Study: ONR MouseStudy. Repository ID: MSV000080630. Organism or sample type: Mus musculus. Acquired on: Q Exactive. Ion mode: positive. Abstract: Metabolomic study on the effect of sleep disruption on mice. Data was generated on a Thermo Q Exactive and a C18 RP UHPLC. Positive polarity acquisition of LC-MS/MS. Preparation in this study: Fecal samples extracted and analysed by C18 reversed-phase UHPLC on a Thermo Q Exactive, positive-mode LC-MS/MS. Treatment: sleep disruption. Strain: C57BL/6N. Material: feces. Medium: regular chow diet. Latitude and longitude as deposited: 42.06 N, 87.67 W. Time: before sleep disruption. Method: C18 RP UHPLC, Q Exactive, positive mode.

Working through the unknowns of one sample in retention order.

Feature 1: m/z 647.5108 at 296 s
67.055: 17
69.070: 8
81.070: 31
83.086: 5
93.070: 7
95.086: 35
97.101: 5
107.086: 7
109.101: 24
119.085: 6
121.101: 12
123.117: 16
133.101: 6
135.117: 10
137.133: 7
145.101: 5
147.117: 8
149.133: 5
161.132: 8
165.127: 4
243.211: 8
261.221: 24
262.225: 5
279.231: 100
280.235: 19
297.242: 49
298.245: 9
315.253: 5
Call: Low-mass fragments fit 161.132 C12H17+, 149.133 C11H17+, 147.117 C11H15+, 137.133 C10H17+, 135.117 C10H15+, 133.101 C10H13+, 123.117 C9H15+, 119.085 C9H11+, 109.101 C8H13+, 107.086 C8H11+, 95.086 C7H11+, 93.070 C7H9+, 83.086 C6H11+, 81.070 C6H9+, 69.070 C5H9+, 67.055 C5H7+. Ranked ion formulas (unconfirmed): C36H71O9+ (score 0.45, explains 91%).

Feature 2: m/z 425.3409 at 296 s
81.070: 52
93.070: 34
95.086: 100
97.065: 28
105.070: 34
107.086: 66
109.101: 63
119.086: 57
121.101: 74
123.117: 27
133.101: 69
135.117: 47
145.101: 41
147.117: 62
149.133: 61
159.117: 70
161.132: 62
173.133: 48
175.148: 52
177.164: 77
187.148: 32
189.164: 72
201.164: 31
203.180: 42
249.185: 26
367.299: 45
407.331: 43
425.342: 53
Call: Losses from the precursor: H2O to 407.331. Low-mass fragments fit 173.133 C13H17+, 161.132 C12H17+, 159.117 C12H15+, 149.133 C11H17+, 147.117 C11H15+, 145.101 C11H13+, 135.117 C10H15+, 133.101 C10H13+, 123.117 C9H15+, 119.086 C9H11+, 109.101 C8H13+, 107.086 C8H11+, 105.070 C8H9+, 95.086 C7H11+, 93.070 C7H9+, 81.070 C6H9+.

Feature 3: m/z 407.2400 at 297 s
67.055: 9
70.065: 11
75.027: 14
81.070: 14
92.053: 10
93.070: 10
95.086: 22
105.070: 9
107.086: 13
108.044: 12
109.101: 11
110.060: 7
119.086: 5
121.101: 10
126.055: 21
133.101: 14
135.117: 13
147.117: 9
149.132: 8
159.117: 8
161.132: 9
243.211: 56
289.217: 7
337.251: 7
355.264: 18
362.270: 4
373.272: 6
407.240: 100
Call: Low-mass fragments fit 161.132 C12H17+, 159.117 C12H15+, 149.132 C11H17+, 147.117 C11H15+, 135.117 C10H15+, 133.101 C10H13+, 119.086 C9H11+, 109.101 C8H13+, 107.086 C8H11+, 95.086 C7H11+, 93.070 C7H9+, 81.070 C6H9+, 70.065 C4H8N+, 67.055 C5H7+. Often a marker: 70.065 (proline immonium); isomers are possible.

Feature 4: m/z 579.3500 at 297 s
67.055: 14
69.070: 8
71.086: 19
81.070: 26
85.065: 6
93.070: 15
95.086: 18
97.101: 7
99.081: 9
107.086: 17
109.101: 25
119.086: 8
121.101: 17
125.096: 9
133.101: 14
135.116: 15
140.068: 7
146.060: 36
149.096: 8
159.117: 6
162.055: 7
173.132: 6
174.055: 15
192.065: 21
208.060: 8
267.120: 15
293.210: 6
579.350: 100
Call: Low-mass fragments fit 159.117 C12H15+, 133.101 C10H13+, 119.086 C9H11+, 109.101 C8H13+, 107.086 C8H11+, 97.101 C7H13+, 95.086 C7H11+, 93.070 C7H9+, 81.070 C6H9+, 71.086 C5H11+, 69.070 C5H9+, 67.055 C5H7+.

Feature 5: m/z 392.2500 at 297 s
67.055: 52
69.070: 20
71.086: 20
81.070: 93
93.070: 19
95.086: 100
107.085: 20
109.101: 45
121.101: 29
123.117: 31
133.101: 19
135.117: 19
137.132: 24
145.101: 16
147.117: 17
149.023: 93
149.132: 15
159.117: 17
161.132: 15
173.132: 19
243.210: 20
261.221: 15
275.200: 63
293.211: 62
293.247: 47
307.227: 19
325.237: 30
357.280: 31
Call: Ion formula probably C19H38NO5S+. This scan alone may not settle the call.
Assigned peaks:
- 67.055: C5H7+
- 69.070: C5H9+
- 71.086: C5H11+
- 81.070: C6H9+
- 93.070: C7H9+
- 95.086: C7H11+
- 107.085: C8H11+
- 109.101: C8H13+
- 123.117: C9H15+
- 133.101: C10H13+
- 135.117: C10H15+
- 137.132: C10H17+
- 145.101: C11H13+
- 147.117: C11H15+
- 149.023: C8H5O3+
- 149.132: C11H17+
- 159.117: C12H15+
- 161.132: C12H17+
- 173.132: C13H17+
- 243.210: C18H27+ loss of CH11NO5S
- 261.221: C18H29O+ loss of CH9NO4S
- 275.200: C18H27O2+ loss of CH11NO3S
- 293.211: C18H29O3+ loss of CH9NO2S
- 293.247: C19H33O2+ loss of H5NO3S
- 307.227: C19H31O3+ loss of H7NO2S
- 325.237: C19H33O4+ loss of H5NOS

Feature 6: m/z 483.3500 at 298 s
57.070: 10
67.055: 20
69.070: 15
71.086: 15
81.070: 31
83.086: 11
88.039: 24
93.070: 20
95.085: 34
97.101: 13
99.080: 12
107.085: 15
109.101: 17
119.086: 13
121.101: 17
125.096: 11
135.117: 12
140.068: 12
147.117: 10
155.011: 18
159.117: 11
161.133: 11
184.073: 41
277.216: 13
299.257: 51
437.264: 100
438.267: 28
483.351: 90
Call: Low-mass fragments fit 161.133 C12H17+, 159.117 C12H15+, 135.117 C10H15+, 119.086 C9H11+, 109.101 C8H13+, 107.085 C8H11+, 97.101 C7H13+, 95.085 C7H11+, 93.070 C7H9+, 88.039 C3H6NO2+, 83.086 C6H11+, 81.070 C6H9+, 71.086 C5H11+, 69.070 C5H9+, 67.055 C5H7+, 57.070 C4H9+.

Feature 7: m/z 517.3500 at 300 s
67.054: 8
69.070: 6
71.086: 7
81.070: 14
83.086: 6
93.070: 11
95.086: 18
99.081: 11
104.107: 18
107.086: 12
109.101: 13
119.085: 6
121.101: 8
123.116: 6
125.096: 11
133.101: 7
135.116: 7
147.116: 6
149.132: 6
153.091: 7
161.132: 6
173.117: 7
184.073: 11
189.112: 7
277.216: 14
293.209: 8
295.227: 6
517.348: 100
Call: Low-mass fragments fit 149.132 C11H17+, 109.101 C8H13+, 107.086 C8H11+, 104.107 C5H14NO+, 95.086 C7H11+, 93.070 C7H9+, 83.086 C6H11+, 81.070 C6H9+, 71.086 C5H11+, 69.070 C5H9+, 67.054 C5H7+. Often a marker: 104.107 (choline); isomers are possible.

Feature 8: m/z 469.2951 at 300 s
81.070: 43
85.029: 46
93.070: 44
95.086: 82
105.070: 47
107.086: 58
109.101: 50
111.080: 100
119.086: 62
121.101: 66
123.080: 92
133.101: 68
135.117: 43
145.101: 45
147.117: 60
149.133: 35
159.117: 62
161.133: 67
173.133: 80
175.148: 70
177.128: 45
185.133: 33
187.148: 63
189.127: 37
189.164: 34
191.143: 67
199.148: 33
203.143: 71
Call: C29H41O5+; most likely C29H40O5 as [M+H]+. No structure assigned.
Assigned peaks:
- 81.070: C6H9+
- 85.029: C4H5O2+
- 93.070: C7H9+
- 95.086: C7H11+
- 105.070: C8H9+
- 107.086: C8H11+
- 109.101: C8H13+
- 111.080: C7H11O+
- 119.086: C9H11+
- 123.080: C8H11O+
- 133.101: C10H13+
- 135.117: C10H15+
- 145.101: C11H13+
- 147.117: C11H15+
- 149.133: C11H17+
- 159.117: C12H15+
- 161.133: C12H17+
- 173.133: C13H17+
- 175.148: C13H19+
- 177.128: C12H17O+
- 185.133: C14H17+
- 187.148: C14H19+
- 189.127: C13H17O+
- 189.164: C14H21+
- 191.143: C13H19O+
- 199.148: C15H19+
- 203.143: C14H19O+

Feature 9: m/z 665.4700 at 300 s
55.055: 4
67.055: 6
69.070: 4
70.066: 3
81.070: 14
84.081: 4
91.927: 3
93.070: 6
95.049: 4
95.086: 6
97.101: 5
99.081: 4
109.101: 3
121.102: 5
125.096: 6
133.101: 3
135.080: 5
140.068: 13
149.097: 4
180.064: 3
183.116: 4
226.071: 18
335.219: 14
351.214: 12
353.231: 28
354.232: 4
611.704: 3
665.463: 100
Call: Low-mass fragments fit 97.101 C7H13+, 95.086 C7H11+, 93.070 C7H9+, 84.081 C5H10N+, 81.070 C6H9+, 70.066 C4H8N+, 69.070 C5H9+, 67.055 C5H7+, 55.055 C4H7+.

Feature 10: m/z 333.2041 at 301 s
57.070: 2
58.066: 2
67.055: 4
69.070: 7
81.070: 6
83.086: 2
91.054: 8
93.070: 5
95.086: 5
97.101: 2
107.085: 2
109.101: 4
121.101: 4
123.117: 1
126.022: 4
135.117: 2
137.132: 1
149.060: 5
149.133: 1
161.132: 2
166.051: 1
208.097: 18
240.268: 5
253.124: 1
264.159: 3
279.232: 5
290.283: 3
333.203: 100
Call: Ion formula probably C18H30NaO4+.
Assigned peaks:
- 57.070: C4H9+
- 67.055: C5H7+
- 69.070: C5H9+
- 81.070: C6H9+
- 83.086: C6H11+
- 91.054: C7H7+
- 93.070: C7H9+
- 95.086: C7H11+
- 97.101: C7H13+
- 107.085: C8H11+
- 109.101: C8H13+
- 123.117: C9H15+
- 135.117: C10H15+ loss of C8H15NaO4
- 137.132: C10H17+ loss of C8H13NaO4
- 149.060: C9H9O2+ loss of C9H21NaO2
- 149.133: C11H17+ loss of C7H13NaO4
- 161.132: C12H17+ loss of C6H13NaO4
- 333.203: precursor

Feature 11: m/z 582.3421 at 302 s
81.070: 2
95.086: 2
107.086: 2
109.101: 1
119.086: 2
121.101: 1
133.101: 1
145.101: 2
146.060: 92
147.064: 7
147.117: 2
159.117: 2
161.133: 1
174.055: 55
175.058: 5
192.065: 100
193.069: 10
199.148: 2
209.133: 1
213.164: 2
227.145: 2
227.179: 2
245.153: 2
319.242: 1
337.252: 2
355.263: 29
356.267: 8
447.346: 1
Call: C34H48NO7+; most likely C34H47NO7 as [M+H]+. No structure assigned. Class: Steroids and steroid derivatives. This scan alone may not settle the call.
Possible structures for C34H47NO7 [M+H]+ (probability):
- CC(CCC(=O)O)C1CCC2C3C(O)CC4CC(OC(=O)CC5C(=O)Nc6ccccc65)CCC4(C)C3CC(O)C12C (in silico), p=0.15
- other, p=0.85
Assigned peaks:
- 146.060: C9H8NO+
- 174.055: C10H8NO2+
- 192.065: C10H10NO3+
- 355.263: C24H35O2+

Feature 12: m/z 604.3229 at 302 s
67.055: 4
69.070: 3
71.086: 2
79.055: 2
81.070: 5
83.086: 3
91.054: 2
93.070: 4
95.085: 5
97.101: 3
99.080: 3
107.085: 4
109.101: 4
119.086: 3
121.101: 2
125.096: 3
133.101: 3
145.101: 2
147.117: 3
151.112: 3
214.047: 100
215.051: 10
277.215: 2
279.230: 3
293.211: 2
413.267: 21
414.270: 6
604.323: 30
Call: C34H47NNaO7+; most likely C34H47NO7 as [M+Na]+. No structure assigned.
Possible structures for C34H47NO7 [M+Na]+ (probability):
- CC(CCC(=O)O)C1CCC2C3C(O)CC4CC(OC(=O)CC5C(=O)Nc6ccccc65)CCC4(C)C3CC(O)C12C (in silico), p=0.20
- other, p=0.80
Assigned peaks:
- 81.070: C6H9+
- 95.085: C7H11+
- 107.085: C8H11+
- 109.101: C8H13+
- 214.047: C10H9NNaO3+
- 604.323: precursor

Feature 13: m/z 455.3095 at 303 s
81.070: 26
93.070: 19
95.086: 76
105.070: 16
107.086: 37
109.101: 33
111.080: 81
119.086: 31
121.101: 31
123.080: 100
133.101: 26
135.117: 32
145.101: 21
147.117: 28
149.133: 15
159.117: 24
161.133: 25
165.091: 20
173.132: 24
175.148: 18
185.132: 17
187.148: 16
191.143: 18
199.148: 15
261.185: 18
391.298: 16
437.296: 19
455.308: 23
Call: Low-mass fragments fit 161.133 C12H17+, 159.117 C12H15+, 149.133 C11H17+, 147.117 C11H15+, 145.101 C11H13+, 135.117 C10H15+, 133.101 C10H13+, 119.086 C9H11+, 109.101 C8H13+, 107.086 C8H11+, 105.070 C8H9+, 95.086 C7H11+, 93.070 C7H9+, 81.070 C6H9+. Ranked ion formulas (unconfirmed): C24H43N2O6+ (score 0.39, explains 96%).

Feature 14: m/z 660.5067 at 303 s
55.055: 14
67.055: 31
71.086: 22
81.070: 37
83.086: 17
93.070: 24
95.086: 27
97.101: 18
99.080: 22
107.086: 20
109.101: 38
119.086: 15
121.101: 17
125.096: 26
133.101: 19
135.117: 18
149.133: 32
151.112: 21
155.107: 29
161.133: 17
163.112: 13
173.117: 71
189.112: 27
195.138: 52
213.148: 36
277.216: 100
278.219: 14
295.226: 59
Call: Ion formula probably C36H70NO9+. Another ion of the same compound would help confirm this.
Assigned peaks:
- 55.055: C4H7+
- 67.055: C5H7+
- 71.086: C5H11+
- 81.070: C6H9+
- 83.086: C6H11+
- 93.070: C7H9+
- 95.086: C7H11+
- 97.101: C7H13+
- 99.080: C6H11O+
- 107.086: C8H11+
- 109.101: C8H13+
- 119.086: C9H11+
- 125.096: C8H13O+
- 133.101: C10H13+
- 135.117: C10H15+
- 149.133: C11H17+
- 151.112: C10H15O+
- 155.107: C9H15O2+
- 161.133: C12H17+
- 163.112: C11H15O+
- 173.117: C9H17O3+
- 189.112: C9H17O4+
- 195.138: C12H19O2+
- 213.148: C12H21O3+
- 277.216: C18H29O2+
- 295.226: C18H31O3+

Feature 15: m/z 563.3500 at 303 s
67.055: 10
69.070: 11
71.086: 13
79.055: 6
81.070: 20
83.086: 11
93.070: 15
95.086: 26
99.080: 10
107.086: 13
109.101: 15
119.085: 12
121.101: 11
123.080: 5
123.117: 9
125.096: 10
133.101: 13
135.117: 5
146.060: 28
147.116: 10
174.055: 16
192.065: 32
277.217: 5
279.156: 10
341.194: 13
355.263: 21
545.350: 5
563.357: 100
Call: Low-mass fragments fit 135.117 C10H15+, 133.101 C10H13+, 123.117 C9H15+, 119.085 C9H11+, 109.101 C8H13+, 107.086 C8H11+, 95.086 C7H11+, 93.070 C7H9+, 83.086 C6H11+, 81.070 C6H9+, 79.055 C6H7+, 71.086 C5H11+, 69.070 C5H9+, 67.055 C5H7+.

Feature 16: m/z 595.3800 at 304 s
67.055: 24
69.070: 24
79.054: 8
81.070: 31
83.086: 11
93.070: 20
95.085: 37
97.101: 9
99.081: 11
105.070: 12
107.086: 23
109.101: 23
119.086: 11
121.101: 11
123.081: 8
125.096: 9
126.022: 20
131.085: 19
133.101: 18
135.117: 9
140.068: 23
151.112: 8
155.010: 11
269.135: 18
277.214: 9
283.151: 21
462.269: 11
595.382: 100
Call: Low-mass fragments fit 135.117 C10H15+, 133.101 C10H13+, 131.085 C10H11+, 119.086 C9H11+, 109.101 C8H13+, 107.086 C8H11+, 105.070 C8H9+, 97.101 C7H13+, 95.085 C7H11+, 93.070 C7H9+, 83.086 C6H11+, 81.070 C6H9+, 79.054 C6H7+, 69.070 C5H9+, 67.055 C5H7+.

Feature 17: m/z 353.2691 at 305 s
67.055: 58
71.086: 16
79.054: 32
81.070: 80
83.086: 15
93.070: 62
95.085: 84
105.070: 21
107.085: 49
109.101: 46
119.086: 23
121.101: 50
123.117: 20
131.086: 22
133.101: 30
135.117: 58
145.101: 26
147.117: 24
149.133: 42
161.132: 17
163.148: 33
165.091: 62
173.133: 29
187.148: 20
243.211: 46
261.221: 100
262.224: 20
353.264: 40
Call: Tentatively the lipid MG 18:3 (C21H36O4, [M+H]+).
Assigned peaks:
- 67.055: C5H7+
- 71.086: C5H11+
- 79.054: C6H7+
- 81.070: C6H9+
- 83.086: C6H11+
- 93.070: C7H9+
- 95.085: C7H11+
- 105.070: C8H9+
- 107.085: C8H11+
- 109.101: C8H13+
- 119.086: C9H11+
- 123.117: C9H15+
- 131.086: C10H11+
- 133.101: C10H13+
- 135.117: C10H15+
- 145.101: C11H13+
- 147.117: C11H15+
- 149.133: C11H17+
- 161.132: C12H17+ loss of C9H20O4
- 163.148: C12H19+ loss of C9H18O4
- 165.091: C10H13O2+ loss of C11H24O2
- 173.133: C13H17+ loss of C8H20O4
- 187.148: C14H19+ loss of C7H18O4
- 243.211: C18H27+ loss of C3H10O4
- 261.221: C18H29O+ loss of C3H8O3

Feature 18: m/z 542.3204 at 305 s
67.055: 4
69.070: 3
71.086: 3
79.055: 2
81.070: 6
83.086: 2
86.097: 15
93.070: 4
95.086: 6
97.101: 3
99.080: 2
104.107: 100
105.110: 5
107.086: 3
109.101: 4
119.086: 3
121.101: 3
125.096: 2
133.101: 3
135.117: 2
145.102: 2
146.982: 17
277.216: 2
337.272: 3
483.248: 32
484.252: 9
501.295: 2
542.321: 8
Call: C26H50NNaO7P+; most likely C26H50NO7P as [M+Na]+. No structure assigned. Class: Glycerophospholipids.
Assigned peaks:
- 67.055: C5H7+
- 81.070: C6H9+
- 86.097: C5H12N+
- 93.070: C7H9+
- 95.086: C7H11+
- 104.107: C5H14NO+
- 109.101: C8H13+
- 146.982: C2H5NaO4P+
- 483.248: C23H41NaO7P+ loss of C3H9N
- 542.321: precursor

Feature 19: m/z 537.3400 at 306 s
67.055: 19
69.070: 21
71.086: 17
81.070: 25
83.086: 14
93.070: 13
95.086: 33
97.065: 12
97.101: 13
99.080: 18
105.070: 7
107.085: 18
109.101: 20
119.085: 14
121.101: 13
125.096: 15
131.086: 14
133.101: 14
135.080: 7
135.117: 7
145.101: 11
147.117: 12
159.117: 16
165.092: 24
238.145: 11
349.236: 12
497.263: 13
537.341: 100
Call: C28H50NaO8+; most likely C28H50O8 as [M+Na]+. No structure assigned. Another ion of the same compound would help confirm this.
Assigned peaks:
- 67.055: C5H7+
- 69.070: C5H9+
- 71.086: C5H11+
- 81.070: C6H9+
- 83.086: C6H11+
- 93.070: C7H9+
- 95.086: C7H11+
- 97.065: C6H9O+
- 97.101: C7H13+
- 99.080: C6H11O+
- 105.070: C8H9+
- 107.085: C8H11+
- 109.101: C8H13+
- 119.085: C9H11+
- 125.096: C8H13O+
- 131.086: C10H11+
- 133.101: C10H13+
- 135.080: C9H11O+
- 135.117: C10H15+
- 145.101: C11H13+
- 147.117: C11H15+
- 159.117: C12H15+
- 165.092: C10H13O2+
- 537.341: precursor
